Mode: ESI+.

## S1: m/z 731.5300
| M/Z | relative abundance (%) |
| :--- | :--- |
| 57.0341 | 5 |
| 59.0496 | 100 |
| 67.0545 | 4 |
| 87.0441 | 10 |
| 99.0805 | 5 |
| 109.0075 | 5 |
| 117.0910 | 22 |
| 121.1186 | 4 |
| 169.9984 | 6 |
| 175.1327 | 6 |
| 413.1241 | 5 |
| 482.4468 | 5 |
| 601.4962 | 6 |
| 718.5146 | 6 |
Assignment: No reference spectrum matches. No confident formula. Small ions: 117.0910 C6H13O2+, 99.0805 C6H11O+, 87.0441 C4H7O2+, 59.0496 C3H7O+, 57.0341 C3H5O+. RT 9.7 min.

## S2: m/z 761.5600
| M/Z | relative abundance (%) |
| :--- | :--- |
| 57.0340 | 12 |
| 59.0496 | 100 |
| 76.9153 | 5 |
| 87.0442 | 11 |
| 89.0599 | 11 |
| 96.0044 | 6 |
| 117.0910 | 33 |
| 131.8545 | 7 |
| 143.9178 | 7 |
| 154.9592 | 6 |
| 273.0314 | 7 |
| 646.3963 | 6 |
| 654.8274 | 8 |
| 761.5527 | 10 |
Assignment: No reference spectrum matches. No confident formula. Small ions: 117.0910 C6H13O2+, 89.0599 C4H9O2+, 87.0442 C4H7O2+, 59.0496 C3H7O+, 57.0340 C3H5O+. RT 9.8 min.

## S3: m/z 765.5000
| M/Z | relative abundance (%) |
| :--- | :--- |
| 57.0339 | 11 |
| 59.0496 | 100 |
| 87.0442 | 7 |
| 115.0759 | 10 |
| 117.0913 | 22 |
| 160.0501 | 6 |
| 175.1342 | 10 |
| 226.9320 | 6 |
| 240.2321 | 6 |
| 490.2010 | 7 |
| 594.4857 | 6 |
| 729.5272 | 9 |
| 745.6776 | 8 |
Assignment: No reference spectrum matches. No confident formula. Small ions: 117.0913 C6H13O2+, 115.0759 C6H11O2+, 87.0442 C4H7O2+, 59.0496 C3H7O+, 57.0339 C3H5O+. RT 9.8 min.

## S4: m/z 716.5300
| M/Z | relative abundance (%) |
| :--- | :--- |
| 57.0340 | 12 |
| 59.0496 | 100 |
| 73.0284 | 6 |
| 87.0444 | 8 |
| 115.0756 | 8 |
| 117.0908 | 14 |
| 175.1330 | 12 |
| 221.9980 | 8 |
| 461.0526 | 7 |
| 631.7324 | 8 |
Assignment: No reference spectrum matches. Tentative formulas, best first: C39H74NO10+ 0.70. If C39H74NO10+: fragments: 175.1330 C9H19O3+, 117.0908 C6H13O2+, 115.0756 C6H11O2+, 87.0444 C4H7O2+, 73.0284 C3H5O2+, 59.0496 C3H7O+, 57.0340 C3H5O+. RT 10.3 min.

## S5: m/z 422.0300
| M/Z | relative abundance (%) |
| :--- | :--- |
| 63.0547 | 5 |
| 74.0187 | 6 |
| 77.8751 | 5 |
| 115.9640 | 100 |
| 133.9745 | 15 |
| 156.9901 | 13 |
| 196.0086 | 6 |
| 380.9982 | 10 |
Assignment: Reads as inorganic or metal-containing ion. RT 11.0 min.

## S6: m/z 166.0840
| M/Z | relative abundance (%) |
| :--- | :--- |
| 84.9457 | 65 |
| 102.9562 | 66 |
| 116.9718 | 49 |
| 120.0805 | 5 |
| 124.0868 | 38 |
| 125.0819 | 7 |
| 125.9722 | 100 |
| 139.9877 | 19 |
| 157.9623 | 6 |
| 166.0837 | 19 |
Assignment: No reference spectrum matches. No confident formula. Small ions: 125.0819 C5H9N4+, 124.0868 C6H10N3+. RT 11.1 min.

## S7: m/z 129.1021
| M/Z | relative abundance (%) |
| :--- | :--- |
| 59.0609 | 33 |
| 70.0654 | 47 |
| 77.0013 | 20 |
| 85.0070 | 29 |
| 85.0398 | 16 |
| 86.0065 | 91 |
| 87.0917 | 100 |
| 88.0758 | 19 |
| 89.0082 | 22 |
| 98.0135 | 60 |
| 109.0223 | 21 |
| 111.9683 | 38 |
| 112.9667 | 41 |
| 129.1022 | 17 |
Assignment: Ion C6H13N2O+, likely [M+H]+ of C6H12N2O; structure open. Much of the strong signal is not assigned to this ion. RT 11.8 min.

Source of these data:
Sample origin: Mus musculus
Acquired on: Q Exactive
Study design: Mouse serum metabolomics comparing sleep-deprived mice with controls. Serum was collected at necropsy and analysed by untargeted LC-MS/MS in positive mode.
Run details: treatment: control (no sleep deprivation); method: C18 reverse phase, positive mode, Q Exactive; strain: C57BL/6N; material: serum; extract: methanol-water (4:1); health: healthy
Data set: ONR Primary - plasma
MassIVE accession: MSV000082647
